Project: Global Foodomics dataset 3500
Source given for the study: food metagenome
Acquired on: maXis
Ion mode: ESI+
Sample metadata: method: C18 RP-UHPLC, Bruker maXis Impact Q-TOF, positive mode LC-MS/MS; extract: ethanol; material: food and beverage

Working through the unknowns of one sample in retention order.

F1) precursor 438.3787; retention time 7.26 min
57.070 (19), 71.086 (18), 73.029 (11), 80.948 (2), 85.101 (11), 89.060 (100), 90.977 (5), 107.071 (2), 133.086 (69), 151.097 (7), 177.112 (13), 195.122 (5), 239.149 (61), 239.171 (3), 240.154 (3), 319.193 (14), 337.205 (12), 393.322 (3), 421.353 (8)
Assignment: Likely formula C23H48O6 ([M+NH4]+, ion C23H52NO6+). Class: Organooxygen compounds.
Candidates for C23H48O6 [M+NH4]+, with the chance of each: 2-[2-[2-[2-(2-tridecoxyethoxy)ethoxy]ethoxy]ethoxy]ethanol, CCCCCCCCCCCCCOCCOCCOCCOCCOCCO: 13% | CCCCCCCCCCCC(C)OCCOCCOCCOCCOCCO (in silico): 8% | CCCCCCCC(CCCCC)OCCOCCOCCOCCOCCO: 3% | none of these: 76%
Peaks: 421.353: C23H49O6+ loss of NH3 | 239.149: C10H23O6+ loss of C13H29N | 195.122: C8H19O5+ | 151.097: C6H15O4+ | 85.101: C6H13+ | 73.029: C3H5O2+ | 71.086: C5H11+ | 57.070: C4H9+

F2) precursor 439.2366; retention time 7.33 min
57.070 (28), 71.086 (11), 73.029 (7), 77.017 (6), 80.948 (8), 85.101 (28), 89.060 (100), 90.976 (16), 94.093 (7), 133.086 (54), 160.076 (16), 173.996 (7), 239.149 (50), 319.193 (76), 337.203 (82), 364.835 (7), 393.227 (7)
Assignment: Small ions: 89.060 C4H9O2+, 85.101 C6H13+, 73.029 C3H5O2+, 71.086 C5H11+, 57.070 C4H9+. Often a marker: 89.060 (polyethylene glycol unit); isomers are possible.

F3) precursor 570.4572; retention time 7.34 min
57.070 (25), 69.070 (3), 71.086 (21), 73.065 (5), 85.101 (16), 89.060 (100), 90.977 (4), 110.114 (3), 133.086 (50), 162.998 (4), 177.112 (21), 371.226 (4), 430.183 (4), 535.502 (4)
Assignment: Tentatively CCCCCCCCCCCCCOCCOCCOCCOCCOCCOCCOCCOCCO or a related isomer (C29H60O9, [M+NH4]+). Class: Organooxygen compounds.
Candidates for C29H60O9 [M+NH4]+, with the chance of each: CCCCCCCCCCCCCOCCOCCOCCOCCOCCOCCOCCOCCO: 55% | CC(C)CCCCCCCCCCOCCOCCOCCOCCOCCOCCOCCOCCO: 5% | CCCCCCCCCCCC(C)OCCOCCOCCOCCOCCOCCOCCOCCO: 4% | none of these: 36%
Peaks: 371.226: C16H35O9+ loss of C13H29N | 177.112: C8H17O4+ | 133.086: C6H13O3+ | 89.060: C4H9O2+ | 85.101: C6H13+ | 73.065: C4H9O+ | 71.086: C5H11+ | 57.070: C4H9+

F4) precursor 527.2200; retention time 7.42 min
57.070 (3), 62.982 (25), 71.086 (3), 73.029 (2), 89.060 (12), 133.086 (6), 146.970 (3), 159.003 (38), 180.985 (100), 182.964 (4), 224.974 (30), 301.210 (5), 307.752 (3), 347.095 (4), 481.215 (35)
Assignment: Neutral losses: CH2O2 to 481.215. Small ions: 133.086 C6H13O3+, 89.060 C4H9O2+.

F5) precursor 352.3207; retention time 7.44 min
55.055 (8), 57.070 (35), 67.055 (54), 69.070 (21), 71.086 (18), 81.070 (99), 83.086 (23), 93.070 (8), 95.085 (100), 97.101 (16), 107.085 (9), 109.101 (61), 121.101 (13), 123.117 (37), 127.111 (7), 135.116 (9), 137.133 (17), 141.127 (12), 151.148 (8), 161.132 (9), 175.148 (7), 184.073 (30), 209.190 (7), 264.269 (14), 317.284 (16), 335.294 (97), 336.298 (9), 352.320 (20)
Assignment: A weak lead: FA 22:3, C22H38O2, [M+NH4]+.
Peaks: 352.320: C22H42NO2+ (precursor) | 335.294: C22H39O2+ loss of NH3 | 317.284: C22H37O+ loss of H2O + NH3 | 264.269: C18H34N+ loss of C4H8O2 | 209.190: C14H25O+ loss of C8H17NO | 175.148: C13H19+ loss of C9H23NO2 | 161.132: C12H17+ loss of C10H25NO2 | 151.148: C11H19+ | 141.127: C9H17O+ | 137.133: C10H17+ | 135.116: C10H15+ | 127.111: C8H15O+ | 123.117: C9H15+ | 121.101: C9H13+ | 109.101: C8H13+ | 107.085: C8H11+ | 97.101: C7H13+ | 95.085: C7H11+ | 93.070: C7H9+ | 83.086: C6H11+ | 81.070: C6H9+ | 71.086: C5H11+ | 69.070: C5H9+ | 67.055: C5H7+ | 57.070: C4H9+ | 55.055: C4H7+

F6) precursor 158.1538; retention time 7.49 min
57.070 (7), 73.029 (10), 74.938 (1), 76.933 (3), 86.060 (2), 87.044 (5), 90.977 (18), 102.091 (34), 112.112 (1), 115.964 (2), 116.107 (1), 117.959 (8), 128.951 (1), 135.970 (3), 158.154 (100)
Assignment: Best ion formula, uncertain: C9H20NO+.

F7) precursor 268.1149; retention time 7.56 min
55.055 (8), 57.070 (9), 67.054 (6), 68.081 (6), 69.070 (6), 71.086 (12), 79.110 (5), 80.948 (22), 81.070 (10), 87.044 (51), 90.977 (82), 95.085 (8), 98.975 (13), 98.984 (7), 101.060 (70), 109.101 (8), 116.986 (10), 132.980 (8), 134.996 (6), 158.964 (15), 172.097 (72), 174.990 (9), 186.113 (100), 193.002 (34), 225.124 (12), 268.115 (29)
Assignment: Small ions: 109.101 C8H13+, 101.060 C5H9O2+, 95.085 C7H11+, 87.044 C4H7O2+, 81.070 C6H9+, 71.086 C5H11+, 69.070 C5H9+, 67.054 C5H7+, 57.070 C4H9+, 55.055 C4H7+.

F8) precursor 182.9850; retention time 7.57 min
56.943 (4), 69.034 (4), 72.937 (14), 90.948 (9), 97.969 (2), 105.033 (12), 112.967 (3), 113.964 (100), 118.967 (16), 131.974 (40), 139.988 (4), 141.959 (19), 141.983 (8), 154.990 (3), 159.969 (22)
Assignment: Likely inorganic or metal-containing ion.

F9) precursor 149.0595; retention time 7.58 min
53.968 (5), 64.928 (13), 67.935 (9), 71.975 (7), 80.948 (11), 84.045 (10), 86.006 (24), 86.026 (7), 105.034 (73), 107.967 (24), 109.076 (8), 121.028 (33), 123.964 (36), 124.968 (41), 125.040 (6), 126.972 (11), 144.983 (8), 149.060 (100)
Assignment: Likely formula C9H8O2 ([M+H]+, ion C9H9O2+).

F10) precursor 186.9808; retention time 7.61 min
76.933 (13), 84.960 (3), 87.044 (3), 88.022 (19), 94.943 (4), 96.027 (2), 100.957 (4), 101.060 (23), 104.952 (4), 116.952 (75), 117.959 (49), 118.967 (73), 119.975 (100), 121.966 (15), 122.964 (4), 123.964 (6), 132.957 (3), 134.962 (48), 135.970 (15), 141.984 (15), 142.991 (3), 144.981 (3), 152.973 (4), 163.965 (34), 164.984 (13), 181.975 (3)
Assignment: Likely inorganic or metal-containing ion.

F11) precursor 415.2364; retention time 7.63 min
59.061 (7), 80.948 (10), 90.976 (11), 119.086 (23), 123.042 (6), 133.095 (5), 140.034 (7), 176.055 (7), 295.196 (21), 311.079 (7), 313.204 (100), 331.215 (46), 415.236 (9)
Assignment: Small ions: 140.034 C6H6NO3+, 119.086 C9H11+, 59.061 C2H7N2+.

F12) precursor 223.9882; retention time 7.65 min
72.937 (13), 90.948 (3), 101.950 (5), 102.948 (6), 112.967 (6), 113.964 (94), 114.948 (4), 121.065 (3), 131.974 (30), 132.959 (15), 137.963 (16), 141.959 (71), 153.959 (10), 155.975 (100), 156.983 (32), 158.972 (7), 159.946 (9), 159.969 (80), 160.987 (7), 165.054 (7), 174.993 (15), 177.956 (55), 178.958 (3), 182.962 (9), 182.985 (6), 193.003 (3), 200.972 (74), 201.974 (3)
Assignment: Likely inorganic or metal-containing ion.

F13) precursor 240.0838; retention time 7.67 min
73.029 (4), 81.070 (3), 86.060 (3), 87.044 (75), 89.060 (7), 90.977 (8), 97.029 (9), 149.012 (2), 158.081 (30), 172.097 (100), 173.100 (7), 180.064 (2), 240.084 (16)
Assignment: Best ion formula, uncertain: C9H15NNaO5+. Another ion of the same compound would help confirm this.
Peaks: 240.084: C9H15NNaO5+ (precursor) | 172.097: C8H14NO3+ loss of CHNaO2 | 158.081: C7H12NO3+ loss of C2H3NaO2 | 97.029: C5H5O2+ loss of C4H10NNaO3 | 89.060: C4H9O2+ loss of C5H6NNaO3 | 87.044: C4H7O2+ loss of C5H8NNaO3

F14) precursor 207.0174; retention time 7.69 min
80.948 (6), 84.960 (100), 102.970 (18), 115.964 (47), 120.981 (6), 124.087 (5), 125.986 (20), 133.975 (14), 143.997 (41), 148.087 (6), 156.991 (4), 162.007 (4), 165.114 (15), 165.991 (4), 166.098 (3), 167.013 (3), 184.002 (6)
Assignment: Likely inorganic or metal-containing ion.

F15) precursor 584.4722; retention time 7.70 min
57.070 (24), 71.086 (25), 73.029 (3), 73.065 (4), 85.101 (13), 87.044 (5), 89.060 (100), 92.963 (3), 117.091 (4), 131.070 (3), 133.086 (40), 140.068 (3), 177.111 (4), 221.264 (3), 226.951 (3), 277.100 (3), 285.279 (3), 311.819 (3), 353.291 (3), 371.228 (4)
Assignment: Tentatively CCCCCCCCCCCCCCOCCOCCOCCOCCOCCOCCOCCOCCO or a related isomer (C30H62O9, [M+NH4]+). Class: Organooxygen compounds.
Candidates for C30H62O9 [M+NH4]+, with the chance of each: CCCCCCCCCCCCCCOCCOCCOCCOCCOCCOCCOCCOCCO: 60% | none of these: 40%
Peaks: 177.111: C8H17O4+ | 133.086: C6H13O3+ | 89.060: C4H9O2+ | 87.044: C4H7O2+ | 85.101: C6H13+ | 71.086: C5H11+ | 57.070: C4H9+
